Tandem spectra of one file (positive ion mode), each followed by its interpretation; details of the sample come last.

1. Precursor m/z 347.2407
"67.0546","15" C5H7+
"81.0701","26" C6H9+
"93.0699","15" C7H9+
"95.0856","23" C7H11+
"107.0856","16" C8H11+
"109.1012","19" C8H13+
"119.0855","10" C9H11+
"121.1012","20"
"131.0855","10" C10H11+
"133.1012","16"
"135.1168","12" C10H15+
"145.1013","10" C11H13+
"147.1167","13" C11H15+
"153.0909","10" C9H13O2+
"159.1168","10" C12H15+
"167.1068","10" C10H15O2+
"257.1898","12" C18H25O+
"275.2003","72" C18H27O2+
"276.2034","17"
"293.2106","100" C18H29O3+
"294.2140","26"
"311.2220","10" C18H31O4+
Interpretation: Likely formula C18H34O6 ([M+H]+, ion C18H35O6+). Class: Fatty Acyls. Estimated probability 1.00. Observed at 222 s.
Ranked candidates for C18H34O6 [M+H]+: Phloionic acid, O=C(O)CCCCCCCC(O)C(O)CCCCCCCC(=O)O, p=0.30; none of these, p=0.70

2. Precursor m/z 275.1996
"67.0547","17" C5H7+
"81.0701","25" C6H9+
"91.0542","18" C7H7+
"93.0698","16" C7H9+
"95.0856","21" C7H11+
"105.0702","21" C8H9+
"107.0855","15" C8H11+
"109.1013","23" C8H13+
"119.0855","30" C9H11+
"121.1012","15"
"123.1171","13" C9H15+
"131.0860","17" C10H11+
"133.1012","31"
"145.1010","19" C11H13+
"147.1167","31" C11H15+
"200.0295","21"
"217.0325","39"
"231.0471","26"
"239.1636","13"
"244.0425","27"
"257.1904","14" C18H25O+
"275.2000","100" C18H27O2+ precursor
Interpretation: Composition C18H27O2+; not identified further. Estimated probability 0.98. Observed at 221 s.

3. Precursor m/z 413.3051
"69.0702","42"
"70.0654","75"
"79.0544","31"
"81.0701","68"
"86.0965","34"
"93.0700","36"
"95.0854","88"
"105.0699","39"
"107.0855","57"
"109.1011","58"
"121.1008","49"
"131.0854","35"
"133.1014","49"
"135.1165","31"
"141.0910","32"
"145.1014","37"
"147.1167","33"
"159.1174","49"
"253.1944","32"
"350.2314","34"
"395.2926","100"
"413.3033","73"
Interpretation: By mass alone: 159.1174 C12H15+, 147.1167 C11H15+, 145.1014 C11H13+, 135.1165 C10H15+, 131.0854 C10H11+, 109.1011 C8H13+, 107.0855 C8H11+, 105.0699 C8H9+, 95.0854 C7H11+, 93.0700 C7H9+, 86.0965 C5H12N+, 81.0701 C6H9+, 79.0544 C6H7+, 70.0654 C4H8N+, 69.0702 C5H9+. Possible markers: 86.0965 (leucine or isoleucine immonium), 70.0654 (proline immonium). No confident formula. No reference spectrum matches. Observed at 214 s.

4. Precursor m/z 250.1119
"69.0702","13" C5H9+
"182.0495","100" C6H8N5S+
"183.0528","7"
"194.0494","16" C7H8N5S+
"250.1119","51" C11H16N5S+ precursor
Interpretation: Tentatively N-(3-methylbut-2-enyl)-2-methylsulfanyl-7H-purin-6-amine, CSc1nc(NCC=C(C)C)c2[nH]cnc2n1 (C11H15N5S, [M+H]+). Estimated probability 0.62. Observed at 216 s.
Ranked candidates for C11H15N5S [M+H]+: N-(3-methylbut-2-enyl)-2-methylsulfanyl-7H-purin-6-amine, CSc1nc(NCC=C(C)C)c2[nH]cnc2n1, p=0.62; none of these, p=0.38

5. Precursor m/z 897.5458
"86.0965","10" C5H12N+
"159.1167","6" C12H15+
"161.1328","6" C12H17+
"242.0797","4" C12H13NNaO3+
"247.1687","7" C16H23O2+
"261.1848","6" C17H25O2+
"319.2409","5"
"337.2519","6"
"355.2635","81" C24H35O2+
"356.2667","18"
"371.2597","6" C24H35O3+
"373.2738","100" C24H37O3+
"374.2773","18"
"463.1837","14"
Interpretation: Tentative composition C48H78N2NaO12+. This ion alone may not settle the call. Estimated probability 0.67. Observed at 227 s.

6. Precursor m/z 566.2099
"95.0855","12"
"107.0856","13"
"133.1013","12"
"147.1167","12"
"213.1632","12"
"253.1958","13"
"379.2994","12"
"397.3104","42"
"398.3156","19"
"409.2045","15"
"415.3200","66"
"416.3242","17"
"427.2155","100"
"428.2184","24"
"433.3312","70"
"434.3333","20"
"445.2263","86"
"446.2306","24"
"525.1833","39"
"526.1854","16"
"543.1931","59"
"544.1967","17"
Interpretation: Tentative composition C31H33O10+. The selected precursor is its M+1 isotope peak. Observed at 212 s.

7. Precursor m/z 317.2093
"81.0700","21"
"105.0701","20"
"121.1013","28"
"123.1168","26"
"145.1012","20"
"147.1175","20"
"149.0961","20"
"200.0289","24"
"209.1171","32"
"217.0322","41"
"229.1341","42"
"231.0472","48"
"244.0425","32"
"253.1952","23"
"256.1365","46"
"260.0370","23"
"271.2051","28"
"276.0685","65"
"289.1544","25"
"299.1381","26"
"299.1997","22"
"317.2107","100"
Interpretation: Likely formula C20H28O3 ([M+H]+, ion C20H29O3+). Observed at 217 s.

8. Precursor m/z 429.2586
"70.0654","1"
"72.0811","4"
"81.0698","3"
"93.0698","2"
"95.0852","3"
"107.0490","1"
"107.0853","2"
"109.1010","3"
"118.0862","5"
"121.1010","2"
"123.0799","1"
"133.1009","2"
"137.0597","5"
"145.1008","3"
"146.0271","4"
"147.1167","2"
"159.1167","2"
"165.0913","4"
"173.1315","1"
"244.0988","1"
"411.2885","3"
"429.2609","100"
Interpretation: By mass alone: 159.1167 C12H15+, 147.1167 C11H15+, 145.1008 C11H13+, 118.0862 C5H12NO2+, 109.1010 C8H13+, 107.0853 C8H11+, 95.0852 C7H11+, 93.0698 C7H9+, 81.0698 C6H9+, 72.0811 C4H10N+, 70.0654 C4H8N+. Possible markers: 70.0654 (proline immonium). No confident formula. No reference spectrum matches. Observed at 215 s.

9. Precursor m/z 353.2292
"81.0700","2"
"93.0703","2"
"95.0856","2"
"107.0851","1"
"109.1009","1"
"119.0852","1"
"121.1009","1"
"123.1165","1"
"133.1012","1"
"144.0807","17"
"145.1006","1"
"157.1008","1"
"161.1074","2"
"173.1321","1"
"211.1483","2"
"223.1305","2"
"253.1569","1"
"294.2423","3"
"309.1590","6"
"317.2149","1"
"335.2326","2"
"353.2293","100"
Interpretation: Likely formula C18H34O5 ([M+Na]+, ion C18H34NaO5+). Observed at 215 s.

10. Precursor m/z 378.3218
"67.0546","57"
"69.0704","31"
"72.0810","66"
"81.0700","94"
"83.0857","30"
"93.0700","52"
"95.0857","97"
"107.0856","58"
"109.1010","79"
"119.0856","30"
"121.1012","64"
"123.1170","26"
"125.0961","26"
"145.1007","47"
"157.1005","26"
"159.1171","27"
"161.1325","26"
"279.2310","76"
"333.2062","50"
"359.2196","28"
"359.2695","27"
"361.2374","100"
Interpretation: By mass alone: 161.1325 C12H17+, 159.1171 C12H15+, 157.1005 C12H13+, 145.1007 C11H13+, 123.1170 C9H15+, 119.0856 C9H11+, 109.1010 C8H13+, 107.0856 C8H11+, 95.0857 C7H11+, 93.0700 C7H9+, 83.0857 C6H11+, 81.0700 C6H9+, 72.0810 C4H10N+, 69.0704 C5H9+, 67.0546 C5H7+. No confident formula. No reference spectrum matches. Observed at 226 s.

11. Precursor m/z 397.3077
"67.0546","30" C5H7+
"69.0703","23" C5H9+
"70.0654","100" C4H8N+
"72.0811","97" C4H10N+
"81.0701","36" C6H9+
"93.0700","30" C7H9+
"95.0855","45" C7H11+
"107.0855","38" C8H11+
"109.1011","48" C8H13+
"119.0854","28" C9H11+
"121.1013","42"
"133.1012","25"
"145.1012","25" C11H13+
"147.1171","30" C11H15+
"149.1326","28" C11H17+
"159.1172","38" C12H15+
"161.1326","27" C12H17+
"272.1271","29"
"361.2868","54" C22H37N2O2+
"379.2469","28"
"379.2966","66" C22H39N2O3+
"397.3085","92" C22H41N2O4+ precursor
Interpretation: Likely formula C22H40N2O4 ([M+H]+, ion C22H41N2O4+). Estimated probability 0.79. Observed at 217 s.

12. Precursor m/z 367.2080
"69.0703","2" C5H9+
"81.0699","7" C6H9+
"93.0698","4" C7H9+
"95.0854","8" C7H11+
"107.0854","2" C8H11+
"109.1008","2" C8H13+
"119.0859","2" C9H11+
"121.1018","2"
"126.0221","8"
"133.1009","2"
"135.1166","4" C10H15+
"145.1014","2" C11H13+
"269.1890","2"
"275.1999","2" C18H27O2+
"285.1841","2"
"315.2322","2"
"330.1728","7"
"332.2227","12"
"348.1834","2"
"349.1977","8" C18H30NaO5+
"350.2342","11"
"367.2090","100" C18H32NaO6+ precursor
Interpretation: Tentative composition C18H32NaO6+. Estimated probability 0.59. Observed at 213 s.

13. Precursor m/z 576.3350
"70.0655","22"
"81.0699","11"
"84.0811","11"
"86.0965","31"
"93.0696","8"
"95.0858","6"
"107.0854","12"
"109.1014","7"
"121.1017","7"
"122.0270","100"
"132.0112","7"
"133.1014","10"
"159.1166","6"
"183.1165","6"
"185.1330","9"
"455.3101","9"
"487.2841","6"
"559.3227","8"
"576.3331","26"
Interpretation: By mass alone: 159.1166 C12H15+, 109.1014 C8H13+, 107.0854 C8H11+, 95.0858 C7H11+, 93.0696 C7H9+, 86.0965 C5H12N+, 84.0811 C5H10N+, 81.0699 C6H9+, 70.0655 C4H8N+. Possible markers: 86.0965 (leucine or isoleucine immonium), 70.0655 (proline immonium). Ranked ion formulas (unconfirmed): C32H50NO6S+ (87% of fragment height). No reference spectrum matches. Observed at 212 s.

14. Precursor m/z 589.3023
"299.1382","12" C17H19N2O3+
"301.1537","7" C17H21N2O3+
"333.1830","18" C21H23N3O+•
"334.1852","4"
"346.1915","37" C22H24N3O+
"347.1952","9"
"348.2071","39" C22H26N3O+
"349.2106","10"
"392.1968","12" C23H26N3O3+
"405.2041","8"
"406.2123","25" C24H28N3O3+
"407.2155","6"
"421.2356","16"
"422.2399","5"
"447.2150","7"
"464.2180","100" C26H30N3O5+
"465.2240","74" C26H31N3O5+•
"466.2306","19"
"589.3018","34" C33H41N4O6+ precursor
Interpretation: Likely formula C33H40N4O6 ([M+H]+, ion C33H41N4O6+). Estimated probability 0.83. Observed at 225 s.
Ranked candidates for C33H40N4O6 [M+H]+: CC=C1C(=CC2=NC(=Cc3[nH]c(CC4NC(=O)C(CC)=C4C)c(C)c3CCC(=O)O)C(CCC(=O)O)=C2C)NC(=O)C1C (in silico), p=0.10; none of these, p=0.90

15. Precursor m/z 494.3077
"67.0546","23" C5H7+
"81.0700","25" C6H9+
"93.0698","18" C7H9+
"95.0856","27" C7H11+
"99.0804","18" C6H11O+
"107.0859","20" C8H11+
"109.1013","31" C8H13+
"121.1013","19"
"134.0601","21" C8H8NO+
"136.0757","24" C8H10NO+
"151.1116","28" C10H15O+
"161.1324","19" C12H17+
"165.0547","23" C9H9O3+
"182.0812","24" C9H12NO3+
"245.1544","30" C16H21O2+
"258.1850","20" C17H24NO+
"287.1640","35" C18H23O3+
"304.1909","22" C18H26NO3+
"312.1950","100" C17H28O5+•
"313.1796","30"
"330.2062","48" C20H28NO3+
"376.2121","49" C21H30NO5+
Interpretation: Likely formula C27H43NO7 ([M+H]+, ion C27H44NO7+). Estimated probability 0.71. Observed at 216 s.

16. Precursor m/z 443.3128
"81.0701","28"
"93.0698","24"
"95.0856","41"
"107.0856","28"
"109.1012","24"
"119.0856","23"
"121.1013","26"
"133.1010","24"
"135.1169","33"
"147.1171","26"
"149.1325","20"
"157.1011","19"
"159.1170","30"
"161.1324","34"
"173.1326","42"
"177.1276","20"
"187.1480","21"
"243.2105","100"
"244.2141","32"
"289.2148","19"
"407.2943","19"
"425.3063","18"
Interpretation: By mass alone: 173.1326 C13H17+, 161.1324 C12H17+, 159.1170 C12H15+, 157.1011 C12H13+, 149.1325 C11H17+, 147.1171 C11H15+, 135.1169 C10H15+, 119.0856 C9H11+, 109.1012 C8H13+, 107.0856 C8H11+, 95.0856 C7H11+, 93.0698 C7H9+, 81.0701 C6H9+. Ranked ion formulas (unconfirmed): C23H43N2O6+ (92% of fragment height). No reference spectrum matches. Observed at 214 s.

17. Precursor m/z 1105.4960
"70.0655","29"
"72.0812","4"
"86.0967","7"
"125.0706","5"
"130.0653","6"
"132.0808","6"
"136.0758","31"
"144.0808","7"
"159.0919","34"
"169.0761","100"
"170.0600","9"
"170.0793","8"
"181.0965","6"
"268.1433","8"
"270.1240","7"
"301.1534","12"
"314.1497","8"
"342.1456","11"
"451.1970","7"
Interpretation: By mass alone: 159.0919 C10H11N2+, 144.0808 C10H10N+, 132.0808 C9H10N+, 130.0653 C9H8N+, 86.0967 C5H12N+, 70.0655 C4H8N+. Possible markers: 159.0919 (tryptophan immonium), 70.0655 (proline immonium). No confident formula. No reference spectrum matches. Observed at 220 s.

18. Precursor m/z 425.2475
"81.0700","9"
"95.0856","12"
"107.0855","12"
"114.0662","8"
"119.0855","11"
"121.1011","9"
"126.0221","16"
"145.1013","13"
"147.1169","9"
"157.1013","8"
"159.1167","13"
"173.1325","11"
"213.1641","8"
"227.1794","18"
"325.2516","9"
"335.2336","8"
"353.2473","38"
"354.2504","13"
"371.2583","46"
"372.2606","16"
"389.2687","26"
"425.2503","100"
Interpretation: By mass alone: 173.1325 C13H17+, 159.1167 C12H15+, 157.1013 C12H13+, 147.1169 C11H15+, 145.1013 C11H13+, 119.0855 C9H11+, 107.0855 C8H11+, 95.0856 C7H11+, 81.0700 C6H9+. No confident formula. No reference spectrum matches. Observed at 214 s.

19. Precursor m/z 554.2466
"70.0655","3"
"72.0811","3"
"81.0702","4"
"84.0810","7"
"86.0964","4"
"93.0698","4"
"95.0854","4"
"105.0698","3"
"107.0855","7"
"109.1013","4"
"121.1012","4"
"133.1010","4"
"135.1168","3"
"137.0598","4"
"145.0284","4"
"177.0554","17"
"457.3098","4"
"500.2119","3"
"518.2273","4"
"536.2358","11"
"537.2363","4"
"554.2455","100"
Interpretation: Losses from the precursor: H2O to 536.2358, 2 H2O to 518.2273. By mass alone: 135.1168 C10H15+, 109.1013 C8H13+, 107.0855 C8H11+, 105.0698 C8H9+, 95.0854 C7H11+, 93.0698 C7H9+, 86.0964 C5H12N+, 84.0810 C5H10N+, 81.0702 C6H9+, 72.0811 C4H10N+, 70.0655 C4H8N+. Possible markers: 86.0964 (leucine or isoleucine immonium), 84.0810 (lysine or pipecolate immonium), 70.0655 (proline immonium). No confident formula. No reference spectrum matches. Observed at 213 s.

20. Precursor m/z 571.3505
"72.0813","11"
"81.0701","15" C6H9+
"95.0855","7" C7H11+
"105.0700","14" C8H9+
"107.0854","19" C8H11+
"109.1012","12" C8H13+
"119.0854","16" C9H11+
"121.1012","15"
"133.1009","18"
"137.0596","13" C8H9O2+
"145.1011","15" C11H13+
"147.1165","13" C11H15+
"159.1167","31" C12H15+
"161.1327","7" C12H17+
"173.1324","15" C13H17+
"175.1483","7" C13H19+
"199.1473","13" C15H19+
"337.2509","21"
"355.2634","100"
"356.2665","26"
"373.2728","45" C24H37O3+
"473.3240","16" C29H45O5+
Interpretation: Likely formula C30H50O10 ([M+H]+, ion C30H51O10+). Class: Steroids and steroid derivatives. Estimated probability 0.96. Observed at 212 s.
Ranked candidates for C30H50O10 [M+H]+: CC(CCC(=O)O)C1CCC2C3C(O)C(O)C4CC(OC5OC(CO)C(O)C(O)C5O)CCC4(C)C3CCC12C, p=0.10; CC(CCC(=O)O)C1CCC2C3C(O)C(OC4OC(CO)C(O)C(O)C4O)C4CC(O)CCC4(C)C3CCC12C (in silico), p=0.06; none of these, p=0.84

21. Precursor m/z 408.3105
"81.0700","4" C6H9+
"105.0699","4" C8H9+
"107.0855","5" C8H11+
"119.0855","4" C9H11+
"145.1012","6" C11H13+
"159.1169","7" C12H15+
"199.1479","5" C15H19+
"213.1638","10" C16H21+
"227.1794","4"
"241.1948","4"
"245.1534","4"
"313.2152","4" C21H29O2+
"337.2522","6" C24H33O+
"355.2633","100" C24H35O2+
"356.2666","29"
"373.2738","27" C24H37O3+
"374.2772","8"
Interpretation: [M+NH4]+ of C24H38O4; a weak lead is 7alpha-hydroxy-3-oxo-5beta-cholan-24-oate, CC(CCC(=O)O)C1CCC2C3C(O)CC4CC(=O)CCC4(C)C3CCC12C or something close to it. Class: Steroids and steroid derivatives. Estimated probability 0.69. Observed at 221 s.
Ranked candidates for C24H38O4 [M+NH4]+: Apocholic acid, CC(CCC(=O)O)C1CCC2=C3CCC4CC(O)CCC4(C)C3CC(O)C21C, p=0.30; 7alpha-hydroxy-3-oxo-5beta-cholan-24-oate, CC(CCC(=O)O)C1CCC2C3C(O)CC4CC(=O)CCC4(C)C3CCC12C, p=0.12; none of these, p=0.58

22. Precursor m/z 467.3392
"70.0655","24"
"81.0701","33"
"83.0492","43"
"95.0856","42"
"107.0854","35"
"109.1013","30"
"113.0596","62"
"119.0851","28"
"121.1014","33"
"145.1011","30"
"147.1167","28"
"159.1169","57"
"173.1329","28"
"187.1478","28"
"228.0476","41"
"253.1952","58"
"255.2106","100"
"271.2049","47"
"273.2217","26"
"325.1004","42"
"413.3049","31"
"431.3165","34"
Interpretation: Losses from the precursor: 2 H2O to 431.3165. By mass alone: 173.1329 C13H17+, 159.1169 C12H15+, 147.1167 C11H15+, 145.1011 C11H13+, 119.0851 C9H11+, 109.1013 C8H13+, 107.0854 C8H11+, 95.0856 C7H11+, 81.0701 C6H9+, 70.0655 C4H8N+. Possible markers: 70.0655 (proline immonium). No confident formula. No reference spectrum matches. Observed at 221 s.

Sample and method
Organism or sample type: Mus musculus
MS platform: Q Exactive
Preparation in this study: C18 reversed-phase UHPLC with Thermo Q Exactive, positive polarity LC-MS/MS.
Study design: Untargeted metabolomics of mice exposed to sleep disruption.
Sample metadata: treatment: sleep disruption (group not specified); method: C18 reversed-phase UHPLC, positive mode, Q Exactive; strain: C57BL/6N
Study: ONR MouseStudy
Keywords: Sleep disruption
